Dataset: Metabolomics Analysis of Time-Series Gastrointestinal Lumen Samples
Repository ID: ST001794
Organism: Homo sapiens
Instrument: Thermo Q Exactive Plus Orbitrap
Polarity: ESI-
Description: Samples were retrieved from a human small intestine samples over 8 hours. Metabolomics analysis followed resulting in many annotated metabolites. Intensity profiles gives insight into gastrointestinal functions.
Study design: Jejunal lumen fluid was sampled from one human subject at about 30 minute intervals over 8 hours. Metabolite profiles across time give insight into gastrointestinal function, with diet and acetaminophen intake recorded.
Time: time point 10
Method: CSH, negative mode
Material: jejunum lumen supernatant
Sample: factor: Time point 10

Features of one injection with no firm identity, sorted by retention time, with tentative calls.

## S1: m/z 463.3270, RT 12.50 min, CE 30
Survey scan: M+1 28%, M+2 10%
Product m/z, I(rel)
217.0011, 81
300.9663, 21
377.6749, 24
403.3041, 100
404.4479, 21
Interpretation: Tentative composition C24H47O8-.

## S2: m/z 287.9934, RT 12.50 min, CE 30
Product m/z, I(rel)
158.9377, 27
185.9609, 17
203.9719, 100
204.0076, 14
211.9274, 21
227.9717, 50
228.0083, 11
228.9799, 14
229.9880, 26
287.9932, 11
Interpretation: Likely inorganic or metal-containing ion. The spectrum may be mixed.

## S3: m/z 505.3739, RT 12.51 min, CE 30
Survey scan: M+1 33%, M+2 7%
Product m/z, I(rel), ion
150.0455, 8, 
200.0337, 27, 
331.2648, 23, 
445.3517, 100, C25H49O6- (loss of C2H4O2)
Interpretation: Tentative composition C27H53O8-. This scan alone may not settle the call.

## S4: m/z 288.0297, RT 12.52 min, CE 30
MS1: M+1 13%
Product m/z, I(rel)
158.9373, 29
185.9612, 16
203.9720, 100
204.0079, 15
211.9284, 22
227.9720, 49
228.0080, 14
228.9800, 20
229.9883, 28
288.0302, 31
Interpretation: Likely inorganic or metal-containing ion.

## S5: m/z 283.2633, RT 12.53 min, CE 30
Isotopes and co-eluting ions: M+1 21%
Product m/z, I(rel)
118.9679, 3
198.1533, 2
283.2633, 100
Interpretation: Ion formula C18H35O2-; adduct and structure open. This scan alone may not settle the call.

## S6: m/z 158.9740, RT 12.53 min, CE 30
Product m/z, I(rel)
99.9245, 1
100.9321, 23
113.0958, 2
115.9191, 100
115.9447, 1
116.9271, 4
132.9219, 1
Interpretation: Likely inorganic or metal-containing ion.

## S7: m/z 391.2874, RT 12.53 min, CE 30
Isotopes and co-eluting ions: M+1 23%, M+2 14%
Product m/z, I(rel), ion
190.8587, 12, 
331.2257, 14, 
331.2649, 100, C19H39O2S- (loss of C2H4O2)
375.8207, 13, 
Interpretation: Tentative composition C21H43O4S-.
Chance of each structure for C21H44O4S [M-H]-: 0.12 3-octadecylsulfonylpropane-1,2-diol, CCCCCCCCCCCCCCCCCCS(=O)(=O)CC(O)CO; 0.88 other

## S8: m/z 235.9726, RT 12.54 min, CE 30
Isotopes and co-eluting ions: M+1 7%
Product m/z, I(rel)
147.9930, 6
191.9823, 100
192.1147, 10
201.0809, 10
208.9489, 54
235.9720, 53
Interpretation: Likely inorganic or metal-containing ion.

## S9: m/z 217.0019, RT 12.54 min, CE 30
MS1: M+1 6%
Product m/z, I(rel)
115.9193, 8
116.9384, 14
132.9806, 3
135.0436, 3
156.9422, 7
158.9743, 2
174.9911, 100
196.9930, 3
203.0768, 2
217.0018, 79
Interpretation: Likely inorganic or metal-containing ion. This scan alone may not settle the call.

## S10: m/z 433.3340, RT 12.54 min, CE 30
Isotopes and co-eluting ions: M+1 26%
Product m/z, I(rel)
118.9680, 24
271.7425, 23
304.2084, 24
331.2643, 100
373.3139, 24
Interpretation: Ranked ion formulas (unconfirmed): C24H49O4S- 0.13. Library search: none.

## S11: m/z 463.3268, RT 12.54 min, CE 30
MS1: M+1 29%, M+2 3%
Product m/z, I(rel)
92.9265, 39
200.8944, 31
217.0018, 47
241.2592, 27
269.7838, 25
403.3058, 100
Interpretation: Tentative composition C24H47O8-. This scan alone may not settle the call. Much of the strong signal is not assigned to this ion.

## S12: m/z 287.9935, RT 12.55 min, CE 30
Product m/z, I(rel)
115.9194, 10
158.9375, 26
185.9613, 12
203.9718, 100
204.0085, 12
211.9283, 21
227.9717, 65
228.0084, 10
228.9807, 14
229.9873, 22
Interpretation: Likely inorganic or metal-containing ion. The spectrum may be mixed.

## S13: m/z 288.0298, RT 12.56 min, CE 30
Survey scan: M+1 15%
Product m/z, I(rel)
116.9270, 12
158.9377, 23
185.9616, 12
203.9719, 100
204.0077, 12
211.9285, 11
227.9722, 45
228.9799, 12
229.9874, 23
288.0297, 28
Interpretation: Likely inorganic or metal-containing ion.

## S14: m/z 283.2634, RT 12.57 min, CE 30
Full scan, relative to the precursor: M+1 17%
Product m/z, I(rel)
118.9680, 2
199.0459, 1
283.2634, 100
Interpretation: Tentative composition C18H35O2-.

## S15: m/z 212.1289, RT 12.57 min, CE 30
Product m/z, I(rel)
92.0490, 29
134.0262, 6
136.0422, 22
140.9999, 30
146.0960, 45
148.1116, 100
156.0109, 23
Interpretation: Losses from the precursor: CH2O2 + H2O to 148.1116. Formula: undetermined. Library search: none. The spectrum may be mixed.

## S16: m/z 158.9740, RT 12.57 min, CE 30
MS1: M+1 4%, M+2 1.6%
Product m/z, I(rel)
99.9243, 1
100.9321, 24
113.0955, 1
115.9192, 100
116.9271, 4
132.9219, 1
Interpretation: Likely inorganic or metal-containing ion.

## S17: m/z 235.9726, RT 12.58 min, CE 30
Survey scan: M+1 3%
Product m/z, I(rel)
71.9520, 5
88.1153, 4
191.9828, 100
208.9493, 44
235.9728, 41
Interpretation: Likely inorganic or metal-containing ion. This scan alone may not settle the call.

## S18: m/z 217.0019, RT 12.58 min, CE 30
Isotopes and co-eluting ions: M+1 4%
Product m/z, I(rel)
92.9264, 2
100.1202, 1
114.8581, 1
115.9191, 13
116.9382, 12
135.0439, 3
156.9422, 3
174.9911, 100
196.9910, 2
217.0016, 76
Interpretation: Losses from the precursor: C2H2O to 174.9911. Ranked ion formulas (unconfirmed): C6H6N2O5P- 0.09. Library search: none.

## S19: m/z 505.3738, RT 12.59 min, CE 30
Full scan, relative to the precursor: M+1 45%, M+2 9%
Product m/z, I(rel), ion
166.1320, 5, 
176.9863, 6, 
200.8965, 8, 
276.0861, 6, 
331.2685, 12, 
445.3528, 100, C25H49O6- (loss of C2H4O2)
Interpretation: Tentative composition C27H53O8-.

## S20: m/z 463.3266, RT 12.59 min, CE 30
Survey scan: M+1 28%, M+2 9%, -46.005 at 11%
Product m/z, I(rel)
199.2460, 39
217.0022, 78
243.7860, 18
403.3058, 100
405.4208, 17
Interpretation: Tentative composition C24H47O8-. Much of the strong signal is not assigned to this ion.

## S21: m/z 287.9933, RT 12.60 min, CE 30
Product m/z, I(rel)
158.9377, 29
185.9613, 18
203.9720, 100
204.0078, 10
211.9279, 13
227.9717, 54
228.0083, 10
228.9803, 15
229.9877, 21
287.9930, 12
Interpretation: Likely inorganic or metal-containing ion. The spectrum may be mixed.

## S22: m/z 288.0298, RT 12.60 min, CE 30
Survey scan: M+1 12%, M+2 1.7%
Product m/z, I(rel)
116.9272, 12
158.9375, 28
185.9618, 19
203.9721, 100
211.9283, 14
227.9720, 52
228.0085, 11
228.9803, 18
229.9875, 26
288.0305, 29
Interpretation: Likely inorganic or metal-containing ion.

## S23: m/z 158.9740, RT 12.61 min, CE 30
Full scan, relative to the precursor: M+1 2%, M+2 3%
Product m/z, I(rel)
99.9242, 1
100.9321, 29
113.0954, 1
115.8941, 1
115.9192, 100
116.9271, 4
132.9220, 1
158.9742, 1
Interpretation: Likely inorganic or metal-containing ion.

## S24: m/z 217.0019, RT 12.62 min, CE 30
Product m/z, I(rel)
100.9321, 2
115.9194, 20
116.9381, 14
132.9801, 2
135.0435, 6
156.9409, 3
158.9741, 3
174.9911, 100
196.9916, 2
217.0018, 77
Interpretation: Losses from the precursor: C2H2O to 174.9911. Ranked ion formulas (unconfirmed): C7H6ClN2O4- 0.14. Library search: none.

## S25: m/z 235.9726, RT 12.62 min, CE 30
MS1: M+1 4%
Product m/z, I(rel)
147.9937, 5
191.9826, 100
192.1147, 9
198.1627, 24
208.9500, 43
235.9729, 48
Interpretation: Likely inorganic or metal-containing ion.

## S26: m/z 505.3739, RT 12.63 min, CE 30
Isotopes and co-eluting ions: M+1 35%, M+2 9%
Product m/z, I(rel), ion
136.1085, 10, 
150.8553, 12, 
155.0906, 11, 
200.8880, 14, 
251.7869, 11, 
331.2665, 18, 
399.0116, 10, 
445.3523, 100, C25H49O6- (loss of C2H4O2)
497.4161, 12, 
Interpretation: Tentative composition C27H53O8-.

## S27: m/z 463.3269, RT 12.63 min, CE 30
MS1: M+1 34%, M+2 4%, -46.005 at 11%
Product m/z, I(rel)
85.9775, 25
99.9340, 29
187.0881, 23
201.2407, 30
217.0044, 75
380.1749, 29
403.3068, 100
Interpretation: Tentative composition C24H47O8-. This scan alone may not settle the call. Much of the strong signal is not assigned to this ion.

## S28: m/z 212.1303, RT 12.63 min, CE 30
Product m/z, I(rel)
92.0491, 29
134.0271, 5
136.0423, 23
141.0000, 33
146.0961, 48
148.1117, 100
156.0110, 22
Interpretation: Formula: undetermined. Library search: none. The spectrum may be mixed.

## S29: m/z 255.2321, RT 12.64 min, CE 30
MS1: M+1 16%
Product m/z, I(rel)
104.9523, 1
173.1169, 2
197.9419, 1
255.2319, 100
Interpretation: Ion formula C16H31O2-; adduct and structure open.

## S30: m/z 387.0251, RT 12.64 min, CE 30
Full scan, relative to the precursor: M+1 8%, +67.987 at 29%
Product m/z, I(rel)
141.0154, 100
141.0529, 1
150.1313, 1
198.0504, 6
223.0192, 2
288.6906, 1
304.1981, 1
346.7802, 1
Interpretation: Probably not a sample metabolite as such: salt cluster ion, C10H15O10Na4-.
